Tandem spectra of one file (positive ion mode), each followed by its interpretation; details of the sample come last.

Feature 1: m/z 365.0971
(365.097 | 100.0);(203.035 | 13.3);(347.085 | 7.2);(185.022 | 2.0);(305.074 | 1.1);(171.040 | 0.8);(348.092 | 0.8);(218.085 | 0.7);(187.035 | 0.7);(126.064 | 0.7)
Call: Losses from the precursor: H2O to 347.085. Fragments with one fitting formula: 171.040 C6H7N2O4+. No formula scored well. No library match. RT 0.3 min.

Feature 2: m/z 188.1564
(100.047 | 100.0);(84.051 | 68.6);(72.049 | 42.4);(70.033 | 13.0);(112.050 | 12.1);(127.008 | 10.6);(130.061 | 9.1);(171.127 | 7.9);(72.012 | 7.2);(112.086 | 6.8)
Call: No formula scored well. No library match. RT 0.3 min.

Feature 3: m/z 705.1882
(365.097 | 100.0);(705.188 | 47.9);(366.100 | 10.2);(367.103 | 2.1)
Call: Tentative formulas, best first: C29H37O20+ (88% of fragment height). Top candidate: [M+H]+ of C29H36O20. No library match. RT 0.2 min.

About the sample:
Organism or sample type: Amycolatopsis sp. AA4
MS platform: impact HD
Preparation in this study: Culture on ISP2 agar 4 days, extracted with 50% MeOH/water, freeze-dried and resuspended; UltiMate 3000 UPLC, Kinetex 1.7 um C18 column, Bruker Maxis Impact Q-TOF, ESI positive.
This injection: strain: AA4; genome: CP024894; method: C18 reversed phase, positive ESI, Q-TOF (impact HD); medium: ISP2 agar; extract: 50% methanol in water; time: 4 days
Data set: Amycolatopsis sp AA4 - small dataset
Accession: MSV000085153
